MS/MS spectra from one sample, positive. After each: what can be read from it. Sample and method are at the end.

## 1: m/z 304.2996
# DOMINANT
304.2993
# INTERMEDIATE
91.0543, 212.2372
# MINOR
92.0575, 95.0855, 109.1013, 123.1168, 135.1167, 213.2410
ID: Low-mass fragments fit 135.1167 C10H15+, 123.1168 C9H15+, 109.1013 C8H13+, 91.0543 C7H7+. Elutes at 607 s.

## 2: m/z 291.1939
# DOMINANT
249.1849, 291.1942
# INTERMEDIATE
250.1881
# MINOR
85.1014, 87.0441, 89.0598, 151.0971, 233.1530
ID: Low-mass fragments fit 89.0598 C4H9O2+, 87.0441 C4H7O2+, 85.1014 C6H13+. Elutes at 607 s.

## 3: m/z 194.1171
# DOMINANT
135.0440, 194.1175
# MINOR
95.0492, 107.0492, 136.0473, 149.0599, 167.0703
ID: No annotation. Elutes at 608 s.

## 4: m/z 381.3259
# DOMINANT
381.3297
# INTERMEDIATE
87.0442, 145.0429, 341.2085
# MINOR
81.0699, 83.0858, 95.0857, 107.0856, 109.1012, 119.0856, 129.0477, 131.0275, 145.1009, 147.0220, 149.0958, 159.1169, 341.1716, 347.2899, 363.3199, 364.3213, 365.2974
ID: Low-mass fragments fit 119.0856 C9H11+, 109.1012 C8H13+, 95.0857 C7H11+, 87.0442 C4H7O2+, 83.0858 C6H11+, 81.0699 C6H9+. Elutes at 609 s.

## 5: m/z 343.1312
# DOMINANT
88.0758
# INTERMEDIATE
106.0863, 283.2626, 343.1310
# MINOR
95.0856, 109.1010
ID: Low-mass fragments fit 106.0863 C4H12NO2+, 88.0758 C4H10NO+. Elutes at 610 s.

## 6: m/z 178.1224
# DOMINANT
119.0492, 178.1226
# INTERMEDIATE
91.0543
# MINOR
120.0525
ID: Low-mass fragments fit 91.0543 C7H7+. Elutes at 610 s.

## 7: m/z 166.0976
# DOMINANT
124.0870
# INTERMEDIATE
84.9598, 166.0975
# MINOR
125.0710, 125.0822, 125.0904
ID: Low-mass fragments fit 124.0870 C6H10N3+. Elutes at 611 s.

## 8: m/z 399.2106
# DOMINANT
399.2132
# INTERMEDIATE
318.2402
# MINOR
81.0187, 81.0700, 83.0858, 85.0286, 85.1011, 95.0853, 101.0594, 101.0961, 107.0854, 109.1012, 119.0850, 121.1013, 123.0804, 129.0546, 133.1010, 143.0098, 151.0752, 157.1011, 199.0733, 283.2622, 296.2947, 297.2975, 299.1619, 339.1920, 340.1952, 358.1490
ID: Low-mass fragments fit 157.1011 C12H13+, 133.1010 C10H13+, 121.1013 C9H13+, 119.0850 C9H11+, 109.1012 C8H13+, 107.0854 C8H11+, 95.0853 C7H11+, 85.1011 C6H13+, 85.0286 C4H5O2+, 83.0858 C6H11+, 81.0700 C6H9+. Elutes at 613 s.

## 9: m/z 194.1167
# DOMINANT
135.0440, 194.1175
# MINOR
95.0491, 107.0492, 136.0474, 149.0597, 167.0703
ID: Not annotated. Elutes at 614 s.

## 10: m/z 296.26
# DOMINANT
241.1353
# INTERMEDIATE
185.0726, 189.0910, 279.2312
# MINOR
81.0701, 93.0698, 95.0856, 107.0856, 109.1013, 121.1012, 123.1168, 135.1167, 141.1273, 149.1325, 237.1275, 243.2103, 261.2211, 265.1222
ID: Low-mass fragments fit 135.1167 C10H15+, 123.1168 C9H15+, 121.1012 C9H13+, 109.1013 C8H13+, 107.0856 C8H11+, 95.0856 C7H11+, 81.0701 C6H9+. Elutes at 615 s.

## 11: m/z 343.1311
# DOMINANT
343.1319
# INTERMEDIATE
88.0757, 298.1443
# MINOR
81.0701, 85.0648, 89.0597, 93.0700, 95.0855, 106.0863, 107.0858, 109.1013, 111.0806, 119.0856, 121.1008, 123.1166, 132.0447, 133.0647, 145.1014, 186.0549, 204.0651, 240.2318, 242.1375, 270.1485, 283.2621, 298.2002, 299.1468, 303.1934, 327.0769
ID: Low-mass fragments fit 145.1014 C11H13+, 123.1166 C9H15+, 121.1008 C9H13+, 119.0856 C9H11+, 111.0806 C7H11O+, 109.1013 C8H13+, 107.0858 C8H11+, 106.0863 C4H12NO2+, 95.0855 C7H11+, 93.0700 C7H9+, 89.0597 C4H9O2+, 88.0757 C4H10NO+, 81.0701 C6H9+. Elutes at 616 s.

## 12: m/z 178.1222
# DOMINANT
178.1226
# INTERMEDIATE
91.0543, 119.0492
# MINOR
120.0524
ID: Low-mass fragments fit 91.0543 C7H7+. Elutes at 616 s.

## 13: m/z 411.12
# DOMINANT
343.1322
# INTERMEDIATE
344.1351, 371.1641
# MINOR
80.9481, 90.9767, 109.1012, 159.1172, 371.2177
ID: Low-mass fragments fit 159.1172 C12H15+, 109.1012 C8H13+. Elutes at 617 s.

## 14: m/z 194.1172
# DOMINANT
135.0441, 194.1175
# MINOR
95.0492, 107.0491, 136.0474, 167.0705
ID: No annotation. Elutes at 620 s.

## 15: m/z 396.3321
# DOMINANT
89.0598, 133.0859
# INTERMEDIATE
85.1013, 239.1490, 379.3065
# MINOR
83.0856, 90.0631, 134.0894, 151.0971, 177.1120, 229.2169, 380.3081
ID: Low-mass fragments fit 89.0598 C4H9O2+, 85.1013 C6H13+. Elutes at 620 s.

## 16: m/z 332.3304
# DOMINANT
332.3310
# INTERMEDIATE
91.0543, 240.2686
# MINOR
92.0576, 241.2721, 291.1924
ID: Low-mass fragments fit 91.0543 C7H7+. Elutes at 622 s.

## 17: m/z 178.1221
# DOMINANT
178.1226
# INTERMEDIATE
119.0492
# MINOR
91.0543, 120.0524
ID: Low-mass fragments fit 91.0543 C7H7+. Elutes at 622 s.

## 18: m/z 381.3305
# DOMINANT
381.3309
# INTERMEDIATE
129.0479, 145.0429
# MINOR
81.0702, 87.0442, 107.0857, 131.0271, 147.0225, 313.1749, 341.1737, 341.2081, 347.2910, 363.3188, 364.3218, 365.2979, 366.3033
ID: Low-mass fragments fit 87.0442 C4H7O2+, 81.0702 C6H9+. Elutes at 623 s.

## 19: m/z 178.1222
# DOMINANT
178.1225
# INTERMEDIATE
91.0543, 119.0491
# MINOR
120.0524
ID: Low-mass fragments fit 91.0543 C7H7+. Elutes at 628 s.

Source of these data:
Source given for the study: environmental samples
Acquired on: Q Exactive
Preparation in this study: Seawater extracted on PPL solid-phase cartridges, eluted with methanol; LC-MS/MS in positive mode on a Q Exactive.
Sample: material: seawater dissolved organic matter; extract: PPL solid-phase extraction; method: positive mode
Data set: Marine DOM Hawaii K-Bay Survey
